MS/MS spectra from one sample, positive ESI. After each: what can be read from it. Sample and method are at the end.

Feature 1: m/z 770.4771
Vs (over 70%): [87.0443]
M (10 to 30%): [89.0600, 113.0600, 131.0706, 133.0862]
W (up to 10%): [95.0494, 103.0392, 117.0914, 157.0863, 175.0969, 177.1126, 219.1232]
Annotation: Best ion formula, uncertain: C33H72NO18+. It comes off at 5.2 min.
Peak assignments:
219.1232: C10H19O5+
175.0969: C8H15O4+
131.0706: C6H11O3+
113.0600: C6H9O2+
103.0392: C4H7O3+
89.0600: C4H9O2+
87.0443: C4H7O2+

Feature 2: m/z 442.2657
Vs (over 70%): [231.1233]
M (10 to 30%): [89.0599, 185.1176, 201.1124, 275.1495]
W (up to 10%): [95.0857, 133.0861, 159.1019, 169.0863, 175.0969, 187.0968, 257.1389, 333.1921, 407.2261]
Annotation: Likely formula C19H36O10 ([M+NH4]+, ion C19H40NO10+). A better scan would help confirm this. It comes off at 5.2 min.
Structure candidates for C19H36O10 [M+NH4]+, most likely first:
O=C(O)CCCCCC(=O)OCCOCCOCCOCCOCCOCCO (in silico), p=0.13
not listed, p=0.87
Peak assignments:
333.1921: C16H29O7+
231.1233: C11H19O5+
201.1124: C10H17O4+
187.0968: C9H15O4+
185.1176: C10H17O3+
95.0857: C7H11+
89.0599: C4H9O2+

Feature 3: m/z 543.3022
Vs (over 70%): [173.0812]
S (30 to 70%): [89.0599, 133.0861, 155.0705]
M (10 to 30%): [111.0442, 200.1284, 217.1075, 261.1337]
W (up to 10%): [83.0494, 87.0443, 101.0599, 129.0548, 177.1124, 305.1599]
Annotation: [M+H]+ of C24H46O13; best candidate, uncertain: O=C(O)CCCCC(=O)OCCOCCOCCOCCOCCOCCOCCOCCOCCO. Class: Hydroxy acids and derivatives. It comes off at 5.3 min.
Structure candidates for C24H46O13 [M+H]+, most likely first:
O=C(O)CCCCC(=O)OCCOCCOCCOCCOCCOCCOCCOCCOCCO, p=0.51
not listed, p=0.49
Peak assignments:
305.1599: C14H25O7+
261.1337: C12H21O6+
217.1075: C10H17O5+
173.0812: C8H13O4+
155.0705: C8H11O3+
129.0548: C6H9O3+
111.0442: C6H7O2+
101.0599: C5H9O2+
89.0599: C4H9O2+
87.0443: C4H7O2+
83.0494: C5H7O+

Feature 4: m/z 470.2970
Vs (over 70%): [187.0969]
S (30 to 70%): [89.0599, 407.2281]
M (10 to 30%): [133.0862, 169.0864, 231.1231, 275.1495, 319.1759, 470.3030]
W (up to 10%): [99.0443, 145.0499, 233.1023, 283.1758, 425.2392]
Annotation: Best ion formula, uncertain: C21H44NO10+. This ion alone may not settle the call. It comes off at 5.3 min.
Peak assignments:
425.2392: C19H37O10+ loss of C2H7N
407.2281: C19H35O9+ loss of C2H9NO
283.1758: C12H27O7+
233.1023: C10H17O6+
231.1231: C11H19O5+
187.0969: C9H15O4+
169.0864: C9H13O3+
145.0499: C6H9O4+
99.0443: C5H7O2+
89.0599: C4H9O2+

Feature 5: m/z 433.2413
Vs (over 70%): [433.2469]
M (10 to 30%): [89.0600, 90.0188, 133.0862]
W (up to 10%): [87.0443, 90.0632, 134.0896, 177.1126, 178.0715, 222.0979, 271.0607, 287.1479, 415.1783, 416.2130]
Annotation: Fragments with one fitting formula: 89.0600 C4H9O2+, 87.0443 C4H7O2+. Possible markers: 89.0600 (polyethylene glycol unit). It comes off at 5.3 min.

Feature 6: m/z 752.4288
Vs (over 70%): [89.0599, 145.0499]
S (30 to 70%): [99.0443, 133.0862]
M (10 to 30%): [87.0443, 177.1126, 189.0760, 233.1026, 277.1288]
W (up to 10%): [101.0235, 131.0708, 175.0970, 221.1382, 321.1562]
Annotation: Fragments with one fitting formula: 145.0499 C6H9O4+, 131.0708 C6H11O3+, 101.0235 C4H5O3+, 99.0443 C5H7O2+, 89.0599 C4H9O2+, 87.0443 C4H7O2+. Possible markers: 89.0599 (polyethylene glycol unit). It comes off at 5.3 min.

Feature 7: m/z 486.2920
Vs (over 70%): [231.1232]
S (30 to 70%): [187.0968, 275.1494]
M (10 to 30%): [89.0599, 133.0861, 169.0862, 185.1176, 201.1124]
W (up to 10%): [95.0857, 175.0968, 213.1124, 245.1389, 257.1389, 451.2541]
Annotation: Likely formula C21H40O11 ([M+NH4]+, ion C21H44NO11+). A better scan would help confirm this. It comes off at 5.4 min.
Structure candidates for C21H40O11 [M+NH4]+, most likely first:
O=C(O)CCCCCC(=O)OCCOCCOCCOCCOCCOCCOCCO (in silico), p=0.13
not listed, p=0.87
Peak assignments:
451.2541: C21H39O10+ loss of H2O + NH3
257.1389: C13H21O5+
245.1389: C12H21O5+
231.1232: C11H19O5+
213.1124: C11H17O4+
201.1124: C10H17O4+
187.0968: C9H15O4+
185.1176: C10H17O3+
175.0968: C8H15O4+
169.0862: C9H13O3+
95.0857: C7H11+
89.0599: C4H9O2+

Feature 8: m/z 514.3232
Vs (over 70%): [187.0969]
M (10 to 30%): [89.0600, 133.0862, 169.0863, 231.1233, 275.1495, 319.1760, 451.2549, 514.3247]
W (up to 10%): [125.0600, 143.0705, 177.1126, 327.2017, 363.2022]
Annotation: Likely formula C23H44O11 ([M+NH4]+, ion C23H48NO11+). It comes off at 5.4 min.
Peak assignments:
514.3247: C23H48NO11+ precursor
451.2549: C21H39O10+ loss of C2H9NO
327.2017: C14H31O8+
275.1495: C13H23O6+
231.1233: C11H19O5+
187.0969: C9H15O4+
169.0863: C9H13O3+
143.0705: C7H11O3+
125.0600: C7H9O2+
89.0600: C4H9O2+

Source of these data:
Source given for the study: environmental samples
Mass spectrometer: Q Exactive
This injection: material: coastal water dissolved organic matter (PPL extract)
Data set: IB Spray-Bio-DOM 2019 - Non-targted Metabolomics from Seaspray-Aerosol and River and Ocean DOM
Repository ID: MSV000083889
